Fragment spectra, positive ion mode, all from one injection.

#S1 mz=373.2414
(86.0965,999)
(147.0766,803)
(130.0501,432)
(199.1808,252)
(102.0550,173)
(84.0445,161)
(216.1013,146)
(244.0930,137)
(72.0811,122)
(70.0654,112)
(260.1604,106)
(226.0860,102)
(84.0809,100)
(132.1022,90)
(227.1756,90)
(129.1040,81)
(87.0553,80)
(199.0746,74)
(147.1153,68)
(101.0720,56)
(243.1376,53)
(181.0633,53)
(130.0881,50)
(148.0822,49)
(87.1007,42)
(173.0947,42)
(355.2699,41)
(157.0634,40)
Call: Tentatively Ile-Ile-Gln, CCC(C)C(N)C(=O)NC(C(=O)NC(CCC(N)=O)C(=O)O)C(C)CC or a related isomer (C17H32N4O5, [M+H]+). Estimated probability 0.52. It comes off at 62 s.
Ranked candidates for C17H32N4O5 [M+H]+: Leu-Leu-Gln, CC(C)CC(N)C(=O)NC(CC(C)C)C(=O)NC(CCC(N)=O)C(=O)O: 0.12 | Ile-Ile-Gln, CCC(C)C(N)C(=O)NC(C(=O)NC(CCC(N)=O)C(=O)O)C(C)CC: 0.09 | Leu-Ile-Gln, CCC(C)C(NC(=O)C(N)CC(C)C)C(=O)NC(CCC(N)=O)C(=O)O: 0.08 | Ile-Leu-Gln, CCC(C)C(N)C(=O)NC(CC(C)C)C(=O)NC(CCC(N)=O)C(=O)O: 0.07 | none of these: 0.64
Assigned peaks: 70.0654 C4H8N+ | 72.0811 C4H10N+ | 84.0445 C4H6NO+ | 84.0809 C5H10N+ | 86.0965 C5H12N+ | 87.0553 C3H7N2O+ | 101.0720 C4H9N2O+ | 102.0550 C4H8NO2+ | 130.0501 C5H8NO3+ | 132.1022 C6H14NO2+ | 147.0766 C5H11N2O3+ | 199.0746 C13H11O2+ | 199.1808 C11H23N2O+ | 227.1756 C12H23N2O2+ | 244.0930 C9H14N3O5+ | 260.1604 C11H22N3O4+

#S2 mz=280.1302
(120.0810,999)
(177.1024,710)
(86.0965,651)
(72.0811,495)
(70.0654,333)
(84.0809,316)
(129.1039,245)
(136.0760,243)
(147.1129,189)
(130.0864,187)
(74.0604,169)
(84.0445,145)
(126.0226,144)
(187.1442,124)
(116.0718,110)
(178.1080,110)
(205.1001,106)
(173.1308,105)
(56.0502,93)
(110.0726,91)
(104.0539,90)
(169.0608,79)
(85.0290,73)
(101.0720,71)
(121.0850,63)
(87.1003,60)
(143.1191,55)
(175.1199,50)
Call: Tentatively asparaginyl-phenylalanine, NC(=O)CC(N)C(=O)NC(Cc1ccccc1)C(=O)O or a related isomer (C13H17N3O4, [M+H]+). This scan alone may not settle the call. Estimated probability 0.69. It comes off at 63 s.
Ranked candidates for C13H17N3O4 [M+H]+: asparaginyl-phenylalanine, NC(=O)CC(N)C(=O)NC(Cc1ccccc1)C(=O)O: 0.69 | none of these: 0.31
Assigned peaks: 56.0502 C3H6N+ | 70.0654 C4H8N+ | 72.0811 C4H10N+ | 74.0604 C3H8NO+ | 84.0445 C4H6NO+ | 84.0809 C5H10N+ | 85.0290 C4H5O2+ | 86.0965 C5H12N+ | 101.0720 C4H9N2O+ | 116.0718 C5H10NO2+ | 120.0810 C8H10N+ | 130.0864 C6H12NO2+ | 136.0760 C8H10NO+ | 143.1191 C7H15N2O+ | 169.0608 C7H9N2O3+ | 177.1024 C10H13N2O+

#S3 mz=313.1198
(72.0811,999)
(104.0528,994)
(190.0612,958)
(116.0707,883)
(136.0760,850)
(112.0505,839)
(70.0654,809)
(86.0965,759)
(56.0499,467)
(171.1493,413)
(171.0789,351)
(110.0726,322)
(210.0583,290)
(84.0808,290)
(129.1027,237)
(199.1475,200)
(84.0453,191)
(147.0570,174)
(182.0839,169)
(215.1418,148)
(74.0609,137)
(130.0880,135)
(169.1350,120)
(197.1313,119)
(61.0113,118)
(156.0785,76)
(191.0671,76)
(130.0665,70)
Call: [M+H]+ of C14H20N2O4S; probably Methionyl-tyrosine, CSCCC(N)C(=O)NC(Cc1ccc(O)cc1)C(=O)O or a near isomer. Estimated probability 0.72. It comes off at 63 s.
Ranked candidates for C14H20N2O4S [M+H]+: Methionyl-tyrosine, CSCCC(N)C(=O)NC(Cc1ccc(O)cc1)C(=O)O: 0.72 | none of these: 0.28
Assigned peaks: 56.0499 C3H6N+ | 61.0113 C2H5S+ | 70.0654 C4H8N+ | 72.0811 C4H10N+ | 74.0609 C3H8NO+ | 84.0453 C4H6NO+ | 84.0808 C5H10N+ | 86.0965 C5H12N+ | 104.0528 C4H10NS+ | 116.0707 C5H10NO2+ | 129.1027 C6H13N2O+ | 136.0760 C8H10NO+ | 182.0839 C6H16NO3S+ | 190.0612 C11H10O3+• | 210.0583 C10H12NO2S+

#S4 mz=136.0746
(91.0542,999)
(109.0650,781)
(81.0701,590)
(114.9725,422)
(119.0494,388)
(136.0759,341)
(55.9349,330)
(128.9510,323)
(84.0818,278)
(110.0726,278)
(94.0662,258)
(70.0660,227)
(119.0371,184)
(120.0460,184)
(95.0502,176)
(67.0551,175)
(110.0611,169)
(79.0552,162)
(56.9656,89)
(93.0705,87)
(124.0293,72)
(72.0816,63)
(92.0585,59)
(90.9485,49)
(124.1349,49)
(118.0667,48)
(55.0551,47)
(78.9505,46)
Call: Best ion formula, uncertain: C8H10NO+. This scan alone may not settle the call. Estimated probability 0.66. It comes off at 65 s.
Assigned peaks: 55.0551 C4H7+ (C4H3NO lost) | 67.0551 C5H7+ (C3H3NO lost) | 70.0660 C4H8N+ (C4H2O lost) | 79.0552 C6H7+ (C2H3NO lost) | 81.0701 C6H9+ (C2HNO lost) | 91.0542 C7H7+ (CH3NO lost) | 93.0705 C7H9+ (HNCO lost) | 94.0662 C6H8N+ (C2H2O lost) | 95.0502 C6H7O+ (C2H3N lost) | 109.0650 C7H9O+ (HCN lost) | 110.0611 C6H8NO+ (C2H2 lost) | 119.0494 C8H7O+ (NH3 lost) | 136.0759 precursor

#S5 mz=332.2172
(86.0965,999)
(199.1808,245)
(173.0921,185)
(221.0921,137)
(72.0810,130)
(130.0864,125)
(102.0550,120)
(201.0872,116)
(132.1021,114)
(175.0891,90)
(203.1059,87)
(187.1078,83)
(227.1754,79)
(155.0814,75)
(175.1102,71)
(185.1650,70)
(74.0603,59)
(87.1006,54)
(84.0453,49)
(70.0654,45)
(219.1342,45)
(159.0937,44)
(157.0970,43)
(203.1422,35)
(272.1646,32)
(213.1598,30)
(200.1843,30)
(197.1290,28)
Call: Tentatively Leu-Ser-Ile, CCC(C)C(NC(=O)C(CO)NC(=O)C(N)CC(C)C)C(=O)O or a related isomer (C15H29N3O5, [M+H]+). Estimated probability 0.52. It comes off at 66 s.
Assigned peaks: 70.0654 C4H8N+ | 72.0810 C4H10N+ | 74.0603 C3H8NO+ | 84.0453 C4H6NO+ | 86.0965 C5H12N+ | 102.0550 C4H8NO2+ | 130.0864 C6H12NO2+ | 132.1021 C6H14NO2+ | 155.0814 C7H11N2O2+ | 157.0970 C7H13N2O2+ | 173.0921 C7H13N2O3+ | 185.1650 C10H21N2O+ | 187.1078 C8H15N2O3+ | 199.1808 C11H23N2O+ | 201.0872 C8H13N2O4+ | 203.1059 C13H15O2+ | 219.1342 C9H19N2O4+ | 227.1754 C12H23N2O2+

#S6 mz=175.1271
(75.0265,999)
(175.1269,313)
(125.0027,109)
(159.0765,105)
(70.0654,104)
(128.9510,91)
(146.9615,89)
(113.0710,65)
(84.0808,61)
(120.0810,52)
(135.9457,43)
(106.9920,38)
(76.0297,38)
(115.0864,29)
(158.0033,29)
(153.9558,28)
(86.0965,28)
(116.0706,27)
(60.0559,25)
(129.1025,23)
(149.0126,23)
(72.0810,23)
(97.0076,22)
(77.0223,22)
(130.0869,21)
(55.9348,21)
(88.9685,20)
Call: Best ion formula, uncertain: C8H19N2S+. Estimated probability 0.72. It comes off at 67 s.
Assigned peaks: 70.0654 C4H8N+ | 75.0265 C3H7S+ | 84.0808 C5H10N+ (C3H9NS lost) | 175.1269 precursor

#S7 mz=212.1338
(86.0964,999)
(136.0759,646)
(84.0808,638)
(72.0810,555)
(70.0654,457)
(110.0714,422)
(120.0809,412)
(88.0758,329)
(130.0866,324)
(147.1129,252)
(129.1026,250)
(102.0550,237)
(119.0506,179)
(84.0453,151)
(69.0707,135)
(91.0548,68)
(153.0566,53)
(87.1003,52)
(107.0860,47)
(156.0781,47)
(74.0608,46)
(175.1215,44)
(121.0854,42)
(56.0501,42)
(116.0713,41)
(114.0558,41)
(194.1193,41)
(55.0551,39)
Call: Formula: undetermined. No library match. It comes off at 67 s.

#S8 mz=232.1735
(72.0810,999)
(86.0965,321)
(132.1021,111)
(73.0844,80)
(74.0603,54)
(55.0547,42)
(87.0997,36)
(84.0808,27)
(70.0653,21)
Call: Tentatively H-Ile-Val-OH, CCC(C)C(N)C(=O)NC(C(=O)O)C(C)C or a related isomer (C11H22N2O3, [M+H]+). What was isolated is the M+1 isotope of that ion. Estimated probability 0.65. It comes off at 68 s.

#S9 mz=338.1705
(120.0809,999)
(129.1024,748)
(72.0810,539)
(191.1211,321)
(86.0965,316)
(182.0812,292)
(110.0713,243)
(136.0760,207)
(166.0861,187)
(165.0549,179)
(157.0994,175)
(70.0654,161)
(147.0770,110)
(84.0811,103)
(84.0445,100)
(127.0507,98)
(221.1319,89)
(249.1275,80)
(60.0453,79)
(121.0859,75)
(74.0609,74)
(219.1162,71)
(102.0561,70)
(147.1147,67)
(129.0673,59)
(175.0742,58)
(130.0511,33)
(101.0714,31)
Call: Tentatively Thr-Ala-Phe, CC(NC(=O)C(N)C(C)O)C(=O)NC(Cc1ccccc1)C(=O)O or a related isomer (C16H23N3O5, [M+H]+). Estimated probability 0.51. It comes off at 69 s.
Assigned peaks: 60.0453 C2H6NO+ | 70.0654 C4H8N+ | 72.0810 C4H10N+ | 74.0609 C3H8NO+ | 84.0445 C4H6NO+ | 84.0811 C5H10N+ | 86.0965 C5H12N+ | 102.0561 C4H8NO2+ | 110.0713 C5H8N3+ | 120.0809 C8H10N+ | 127.0507 C5H7N2O2+ | 129.1024 C6H13N2O+ | 136.0760 C8H10NO+ | 147.0770 C5H11N2O3+ | 165.0549 C9H9O3+ | 166.0861 C9H12NO2+ | 182.0812 C9H12NO3+

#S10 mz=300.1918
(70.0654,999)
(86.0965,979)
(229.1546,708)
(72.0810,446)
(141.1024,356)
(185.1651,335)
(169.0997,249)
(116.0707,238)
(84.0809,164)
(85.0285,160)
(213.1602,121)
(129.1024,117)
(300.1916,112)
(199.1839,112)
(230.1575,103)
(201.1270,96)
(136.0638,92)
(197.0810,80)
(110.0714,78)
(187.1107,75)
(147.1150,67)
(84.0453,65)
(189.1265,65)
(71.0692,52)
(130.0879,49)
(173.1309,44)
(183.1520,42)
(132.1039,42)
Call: Tentatively Ala-Pro-Ile, CCC(C)C(NC(=O)C1CCCN1C(=O)C(C)N)C(=O)O or a related isomer (C14H25N3O4, [M+H]+). Likely class: Carboxylic acids and derivatives. Estimated probability 0.51. It comes off at 69 s.
Ranked candidates for C14H25N3O4 [M+H]+: Ala-Pro-Ile, CCC(C)C(NC(=O)C1CCCN1C(=O)C(C)N)C(=O)O: 0.11 | Ala-Pro-Leu, CC(C)CC(NC(=O)C1CCCN1C(=O)C(C)N)C(=O)O: 0.05 | none of these: 0.84
Assigned peaks: 70.0654 C4H8N+ | 72.0810 C4H10N+ | 84.0453 C4H6NO+ | 84.0809 C5H10N+ | 85.0285 C4H5O2+ | 86.0965 C5H12N+ | 110.0714 C5H8N3+ | 116.0707 C5H10NO2+ | 129.1024 C6H13N2O+ | 141.1024 C7H13N2O+ | 185.1651 C10H21N2O+ | 189.1265 C13H17O+ | 197.0810 C10H13O4+ | 213.1602 C11H21N2O2+ (C3H5NO2 lost) | 229.1546 C11H21N2O3+ (C3H5NO lost) | 300.1916 precursor

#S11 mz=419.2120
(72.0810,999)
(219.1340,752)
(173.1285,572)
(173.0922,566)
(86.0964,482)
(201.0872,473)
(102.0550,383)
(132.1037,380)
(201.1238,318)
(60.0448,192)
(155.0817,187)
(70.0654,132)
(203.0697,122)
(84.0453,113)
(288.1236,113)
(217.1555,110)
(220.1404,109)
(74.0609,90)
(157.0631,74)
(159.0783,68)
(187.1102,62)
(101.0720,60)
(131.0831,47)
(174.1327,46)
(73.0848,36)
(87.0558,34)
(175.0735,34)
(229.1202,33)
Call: Ion C17H31N4O8+, likely [M+H]+ of C17H30N4O8; structure open. This scan alone may not settle the call. Estimated probability 0.89. It comes off at 69 s.
Assigned peaks: 60.0448 C2H6NO+ | 70.0654 C4H8N+ | 72.0810 C4H10N+ | 74.0609 C3H8NO+ | 84.0453 C4H6NO+ | 86.0964 C5H12N+ | 101.0720 C4H9N2O+ | 102.0550 C4H8NO2+ | 155.0817 C7H11N2O2+ | 173.0922 C7H13N2O3+ | 173.1285 C8H17N2O2+ | 201.0872 C8H13N2O4+ | 201.1238 C9H17N2O3+ | 203.0697 C12H11O3+ | 217.1555 C10H21N2O3+ | 219.1340 C9H19N2O4+ | 288.1236 C16H18NO4+

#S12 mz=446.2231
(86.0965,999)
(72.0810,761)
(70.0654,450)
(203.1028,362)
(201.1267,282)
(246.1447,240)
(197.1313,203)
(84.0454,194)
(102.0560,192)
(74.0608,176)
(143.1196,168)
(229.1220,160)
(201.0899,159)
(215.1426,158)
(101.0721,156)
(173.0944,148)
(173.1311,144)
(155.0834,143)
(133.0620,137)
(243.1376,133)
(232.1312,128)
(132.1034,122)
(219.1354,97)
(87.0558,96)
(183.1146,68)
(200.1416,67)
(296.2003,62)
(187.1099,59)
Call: Best ion formula, uncertain: C18H32N5O8+. This ion alone may not settle the call. Estimated probability 0.66. It comes off at 70 s.
Assigned peaks: 70.0654 C4H8N+ | 72.0810 C4H10N+ | 74.0608 C3H8NO+ | 84.0454 C4H6NO+ | 86.0965 C5H12N+ | 87.0558 C3H7N2O+ | 101.0721 C4H9N2O+ | 102.0560 C4H8NO2+ | 133.0620 C4H9N2O3+ | 173.0944 C10H11N3+• | 197.1313 C15H17+ | 201.1267 C14H17O+ | 203.1028 C8H15N2O4+ | 215.1426 C15H19O+ | 219.1354 C9H19N2O4+ | 229.1220 C15H17O2+ | 246.1447 C10H20N3O4+

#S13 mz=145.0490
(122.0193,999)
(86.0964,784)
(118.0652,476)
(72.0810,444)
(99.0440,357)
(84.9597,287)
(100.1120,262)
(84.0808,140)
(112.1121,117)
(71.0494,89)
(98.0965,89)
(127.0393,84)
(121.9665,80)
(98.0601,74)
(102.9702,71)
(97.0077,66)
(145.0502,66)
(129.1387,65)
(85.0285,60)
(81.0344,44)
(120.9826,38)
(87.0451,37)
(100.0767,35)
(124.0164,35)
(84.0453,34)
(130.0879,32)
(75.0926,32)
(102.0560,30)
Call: Losses from the precursor: CH2O2 to 99.0440. Small ions: 85.0285 C4H5O2+. Formula: undetermined. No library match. It comes off at 70 s.

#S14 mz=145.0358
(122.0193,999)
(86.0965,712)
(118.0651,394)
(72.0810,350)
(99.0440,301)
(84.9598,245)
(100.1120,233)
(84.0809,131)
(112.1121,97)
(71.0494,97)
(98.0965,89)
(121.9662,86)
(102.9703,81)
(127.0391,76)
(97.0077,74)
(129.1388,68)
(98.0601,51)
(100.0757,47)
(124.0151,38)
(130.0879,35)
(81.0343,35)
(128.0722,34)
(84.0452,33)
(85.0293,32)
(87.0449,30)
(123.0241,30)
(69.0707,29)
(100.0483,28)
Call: Formula: undetermined. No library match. It comes off at 71 s.

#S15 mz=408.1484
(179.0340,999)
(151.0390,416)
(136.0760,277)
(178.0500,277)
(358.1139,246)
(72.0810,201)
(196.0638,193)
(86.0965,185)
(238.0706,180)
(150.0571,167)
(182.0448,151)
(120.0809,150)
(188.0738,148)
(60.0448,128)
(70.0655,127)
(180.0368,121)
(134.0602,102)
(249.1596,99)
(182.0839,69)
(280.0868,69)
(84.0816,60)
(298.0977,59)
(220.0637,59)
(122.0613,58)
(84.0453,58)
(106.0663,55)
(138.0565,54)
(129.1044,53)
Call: Ion C16H26NO11+, likely [M+H]+ of C16H25NO11; structure open. Estimated probability 0.87. It comes off at 72 s.
Ranked candidates for C16H25NO11 [M+H]+: COC1(C(=O)O)CC(O)C(NC(C)=O)C(C(OC(C)=O)C(O)COC(C)=O)O1 (in silico): 0.08 | COC1(C(=O)O)CC(OC(C)=O)C(NC(C)=O)C(C(O)C(O)COC(C)=O)O1: 0.04 | none of these: 0.88
Assigned peaks: 60.0448 C2H6NO+ | 70.0655 C4H8N+ | 72.0810 C4H10N+ | 84.0453 C4H6NO+ | 84.0816 C5H10N+ | 86.0965 C5H12N+ | 106.0663 C7H8N+ | 120.0809 C8H10N+ | 122.0613 C7H8NO+ | 134.0602 C8H8NO+ | 136.0760 C8H10NO+ | 151.0390 C8H7O3+ | 178.0500 C9H8NO3+ | 179.0340 C9H7O4+ | 182.0448 C8H8NO4+ | 358.1139 C15H20NO9+ (CH6O2 lost)

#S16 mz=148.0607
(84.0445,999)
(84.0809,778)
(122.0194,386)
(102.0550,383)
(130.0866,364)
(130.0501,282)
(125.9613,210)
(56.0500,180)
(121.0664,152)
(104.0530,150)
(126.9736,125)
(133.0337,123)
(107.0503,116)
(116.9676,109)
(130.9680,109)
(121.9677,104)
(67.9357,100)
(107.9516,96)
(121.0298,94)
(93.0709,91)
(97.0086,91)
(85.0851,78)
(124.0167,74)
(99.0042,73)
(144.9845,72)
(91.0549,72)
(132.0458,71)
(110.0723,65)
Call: [M+H]+ of C5H9NO4, probably glutamic acid, NC(CCC(=O)O)C(=O)O. It comes off at 72 s.

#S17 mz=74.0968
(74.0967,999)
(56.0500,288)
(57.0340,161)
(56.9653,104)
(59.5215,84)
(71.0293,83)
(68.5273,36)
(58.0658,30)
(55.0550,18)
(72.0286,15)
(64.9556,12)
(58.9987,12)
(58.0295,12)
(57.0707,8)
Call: Ion C4H12N+, likely [M+H]+ of C4H11N; structure open. It comes off at 72 s.

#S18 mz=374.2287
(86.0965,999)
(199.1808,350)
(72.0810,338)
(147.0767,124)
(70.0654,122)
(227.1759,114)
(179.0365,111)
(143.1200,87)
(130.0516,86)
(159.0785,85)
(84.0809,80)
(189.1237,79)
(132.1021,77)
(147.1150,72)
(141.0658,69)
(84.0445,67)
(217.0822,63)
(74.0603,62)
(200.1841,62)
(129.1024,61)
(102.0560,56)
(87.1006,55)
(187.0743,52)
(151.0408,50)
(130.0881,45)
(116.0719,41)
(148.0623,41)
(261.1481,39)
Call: Ion C17H32N3O6+, likely [M+H]+ of C17H31N3O6; structure open. Estimated probability 0.97. It comes off at 72 s.
Ranked candidates for C17H31N3O6 [M+H]+: Leu-Leu-Glu, CC(C)CC(N)C(=O)NC(CC(C)C)C(=O)NC(CCC(=O)O)C(=O)O: 0.11 | Ile-Leu-Glu, CCC(C)C(N)C(=O)NC(CC(C)C)C(=O)NC(CCC(=O)O)C(=O)O: 0.06 | Ile-Ile-Glu, CCC(C)C(N)C(=O)NC(C(=O)NC(CCC(=O)O)C(=O)O)C(C)CC: 0.04 | none of these: 0.79
Assigned peaks: 70.0654 C4H8N+ | 72.0810 C4H10N+ | 74.0603 C3H8NO+ | 84.0445 C4H6NO+ | 84.0809 C5H10N+ | 86.0965 C5H12N+ | 102.0560 C4H8NO2+ | 116.0719 C5H10NO2+ | 129.1024 C6H13N2O+ | 132.1021 C6H14NO2+ | 141.0658 C6H9N2O2+ | 147.0767 C5H11N2O3+ | 189.1237 C8H17N2O3+ | 199.1808 C11H23N2O+ | 217.0822 C8H13N2O5+ | 227.1759 C12H23N2O2+

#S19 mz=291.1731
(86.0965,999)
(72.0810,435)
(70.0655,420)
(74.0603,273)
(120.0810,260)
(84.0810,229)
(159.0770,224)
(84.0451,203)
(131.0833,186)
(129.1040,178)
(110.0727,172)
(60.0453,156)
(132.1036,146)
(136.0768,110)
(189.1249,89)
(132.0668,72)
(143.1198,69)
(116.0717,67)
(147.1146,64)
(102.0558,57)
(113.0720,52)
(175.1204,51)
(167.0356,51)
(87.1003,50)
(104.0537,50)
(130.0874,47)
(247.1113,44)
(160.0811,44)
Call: Ion C12H24N3O5+, likely [M+H]+ of C12H23N3O5; structure open. What was isolated is the M+1 isotope of that ion. Estimated probability 0.71. It comes off at 73 s.

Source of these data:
Organism: Mus musculus
MS platform: Q-Exactive
Preparation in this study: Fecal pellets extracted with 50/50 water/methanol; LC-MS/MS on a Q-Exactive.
Sample: cage: 4; setting: On counter; dose: 8 weeks; time: collection 4; extract: 50/50 water/methanol; medium: high-fat diet; treatment: room air control; latitude and longitude as deposited: 32.84 N, 117.26 W; material: feces; genotype: LDLR knockout
Dataset: Mouse Fecal Metabolites
